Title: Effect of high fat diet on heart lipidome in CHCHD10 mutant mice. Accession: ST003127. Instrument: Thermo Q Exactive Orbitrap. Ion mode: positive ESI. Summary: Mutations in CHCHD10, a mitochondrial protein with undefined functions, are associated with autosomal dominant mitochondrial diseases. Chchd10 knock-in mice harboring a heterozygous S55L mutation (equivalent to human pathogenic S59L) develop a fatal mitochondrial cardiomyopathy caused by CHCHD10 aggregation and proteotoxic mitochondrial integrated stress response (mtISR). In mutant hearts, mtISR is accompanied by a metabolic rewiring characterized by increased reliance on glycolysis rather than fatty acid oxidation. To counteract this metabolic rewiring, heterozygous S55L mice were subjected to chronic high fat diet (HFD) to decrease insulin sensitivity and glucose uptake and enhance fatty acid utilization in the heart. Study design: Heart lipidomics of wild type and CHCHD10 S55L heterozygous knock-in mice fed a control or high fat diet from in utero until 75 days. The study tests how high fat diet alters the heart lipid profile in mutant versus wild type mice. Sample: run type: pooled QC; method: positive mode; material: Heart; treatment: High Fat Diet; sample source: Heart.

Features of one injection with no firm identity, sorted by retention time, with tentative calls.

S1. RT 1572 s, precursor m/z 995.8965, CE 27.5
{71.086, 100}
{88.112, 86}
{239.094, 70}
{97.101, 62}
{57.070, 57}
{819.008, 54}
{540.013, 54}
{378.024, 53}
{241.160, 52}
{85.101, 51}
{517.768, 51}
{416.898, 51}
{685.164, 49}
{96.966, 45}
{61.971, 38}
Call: Ion formula C63H120NaO6+; adduct and structure open. This ion alone may not settle the call. Much of the strong signal is not assigned to this ion.

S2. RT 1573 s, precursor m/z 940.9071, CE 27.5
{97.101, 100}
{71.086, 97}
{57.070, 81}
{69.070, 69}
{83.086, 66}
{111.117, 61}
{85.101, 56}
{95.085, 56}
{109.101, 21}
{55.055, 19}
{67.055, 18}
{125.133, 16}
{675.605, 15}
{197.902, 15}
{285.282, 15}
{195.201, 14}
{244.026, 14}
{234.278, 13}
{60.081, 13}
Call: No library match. No formula scored well. Fragments with one fitting formula: 125.133 C9H17+, 111.117 C8H15+, 109.101 C8H13+, 97.101 C7H13+, 95.085 C7H11+, 85.101 C6H13+, 83.086 C6H11+, 71.086 C5H11+, 69.070 C5H9+, 67.055 C5H7+, 60.081 C3H10N+, 57.070 C4H9+, 55.055 C4H7+.

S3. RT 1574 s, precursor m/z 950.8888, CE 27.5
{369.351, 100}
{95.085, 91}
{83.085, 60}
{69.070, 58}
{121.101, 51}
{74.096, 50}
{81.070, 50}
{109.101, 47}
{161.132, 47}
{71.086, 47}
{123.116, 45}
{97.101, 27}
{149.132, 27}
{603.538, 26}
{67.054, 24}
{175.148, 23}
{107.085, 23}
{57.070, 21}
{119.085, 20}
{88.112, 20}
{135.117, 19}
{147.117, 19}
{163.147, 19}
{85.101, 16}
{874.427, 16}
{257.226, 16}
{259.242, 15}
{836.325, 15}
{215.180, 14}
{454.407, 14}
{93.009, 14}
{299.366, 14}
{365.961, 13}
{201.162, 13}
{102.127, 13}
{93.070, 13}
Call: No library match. No formula scored well. Fragments with one fitting formula: 163.147 C12H19+, 161.132 C12H17+, 149.132 C11H17+, 147.117 C11H15+, 135.117 C10H15+, 123.116 C9H15+, 121.101 C9H13+, 119.085 C9H11+, 109.101 C8H13+, 107.085 C8H11+, 102.127 C6H16N+, 97.101 C7H13+, 95.085 C7H11+, 93.070 C7H9+, 88.112 C5H14N+, 85.101 C6H13+, 83.085 C6H11+, 81.070 C6H9+, 74.096 C4H12N+, 71.086 C5H11+, 69.070 C5H9+, 67.054 C5H7+, 57.070 C4H9+.

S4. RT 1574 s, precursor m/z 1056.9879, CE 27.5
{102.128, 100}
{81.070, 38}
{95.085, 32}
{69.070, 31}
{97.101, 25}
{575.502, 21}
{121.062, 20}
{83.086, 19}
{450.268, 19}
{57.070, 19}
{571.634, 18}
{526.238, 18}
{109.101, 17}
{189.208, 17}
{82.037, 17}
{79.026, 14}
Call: Tentative composition C68H130NO6+.
Peak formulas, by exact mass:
  109.101 C8H13+
  97.101 C7H13+
  95.085 C7H11+
  83.086 C6H11+
  81.070 C6H9+
  69.070 C5H9+
  57.070 C4H9+

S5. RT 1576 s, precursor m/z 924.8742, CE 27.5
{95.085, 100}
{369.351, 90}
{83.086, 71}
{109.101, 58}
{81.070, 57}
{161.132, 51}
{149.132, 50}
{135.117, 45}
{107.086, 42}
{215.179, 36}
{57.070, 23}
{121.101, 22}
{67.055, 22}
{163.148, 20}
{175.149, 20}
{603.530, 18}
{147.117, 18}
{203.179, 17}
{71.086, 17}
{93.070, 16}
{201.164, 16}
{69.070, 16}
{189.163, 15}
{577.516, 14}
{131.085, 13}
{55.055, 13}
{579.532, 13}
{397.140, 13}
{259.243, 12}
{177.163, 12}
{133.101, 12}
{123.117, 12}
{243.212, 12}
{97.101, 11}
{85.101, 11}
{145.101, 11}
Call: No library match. No formula scored well. Fragments with one fitting formula: 163.148 C12H19+, 161.132 C12H17+, 149.132 C11H17+, 147.117 C11H15+, 145.101 C11H13+, 135.117 C10H15+, 133.101 C10H13+, 131.085 C10H11+, 123.117 C9H15+, 121.101 C9H13+, 109.101 C8H13+, 107.086 C8H11+, 97.101 C7H13+, 95.085 C7H11+, 93.070 C7H9+, 85.101 C6H13+, 83.086 C6H11+, 81.070 C6H9+, 71.086 C5H11+, 69.070 C5H9+, 67.055 C5H7+, 57.070 C4H9+, 55.055 C4H7+.

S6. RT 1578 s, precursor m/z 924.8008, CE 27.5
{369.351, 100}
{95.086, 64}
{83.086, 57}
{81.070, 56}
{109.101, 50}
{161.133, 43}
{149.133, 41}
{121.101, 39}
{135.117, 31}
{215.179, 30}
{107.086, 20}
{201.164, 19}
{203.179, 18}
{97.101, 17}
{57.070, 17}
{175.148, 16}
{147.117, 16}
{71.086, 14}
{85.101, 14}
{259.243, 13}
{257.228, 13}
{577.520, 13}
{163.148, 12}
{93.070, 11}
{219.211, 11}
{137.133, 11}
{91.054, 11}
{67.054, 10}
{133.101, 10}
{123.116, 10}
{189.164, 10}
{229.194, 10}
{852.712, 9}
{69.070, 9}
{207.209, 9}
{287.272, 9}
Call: Likely formula C59H102O6 ([M+NH4]+, ion C59H106NO6+).
Peak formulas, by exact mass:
  577.520 C37H69O4+
  369.351 C27H45+
  287.272 C21H35+
  259.243 C19H31+
  229.194 C17H25+
  219.211 C16H27+
  215.179 C16H23+
  203.179 C15H23+
  201.164 C15H21+
  189.164 C14H21+
  175.148 C13H19+
  163.148 C12H19+
  161.133 C12H17+
  149.133 C11H17+
  147.117 C11H15+
  137.133 C10H17+
  135.117 C10H15+
  133.101 C10H13+
  123.116 C9H15+
  121.101 C9H13+
  109.101 C8H13+
  107.086 C8H11+
  97.101 C7H13+
  95.086 C7H11+
  93.070 C7H9+
  91.054 C7H7+
  85.101 C6H13+
  83.086 C6H11+
  81.070 C6H9+
  71.086 C5H11+
  69.070 C5H9+
  67.054 C5H7+
  57.070 C4H9+

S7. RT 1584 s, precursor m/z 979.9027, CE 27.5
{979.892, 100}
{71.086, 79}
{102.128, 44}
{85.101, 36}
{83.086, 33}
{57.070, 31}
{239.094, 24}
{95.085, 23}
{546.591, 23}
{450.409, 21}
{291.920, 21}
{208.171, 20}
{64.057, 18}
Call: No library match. No formula scored well. Fragments with one fitting formula: 102.128 C6H16N+, 95.085 C7H11+, 85.101 C6H13+, 83.086 C6H11+, 71.086 C5H11+, 57.070 C4H9+.

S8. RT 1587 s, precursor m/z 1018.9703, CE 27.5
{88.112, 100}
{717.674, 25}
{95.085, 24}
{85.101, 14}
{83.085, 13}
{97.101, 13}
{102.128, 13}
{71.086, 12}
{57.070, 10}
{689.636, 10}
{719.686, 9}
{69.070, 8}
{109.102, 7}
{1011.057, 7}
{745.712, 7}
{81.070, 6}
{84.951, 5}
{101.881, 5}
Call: Tentative composition C65H128NO6+.
Peak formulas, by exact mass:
  717.674 C47H89O4+
  109.102 C8H13+
  97.101 C7H13+
  95.085 C7H11+
  85.101 C6H13+
  83.085 C6H11+
  81.070 C6H9+
  71.086 C5H11+
  69.070 C5H9+
  57.070 C4H9+
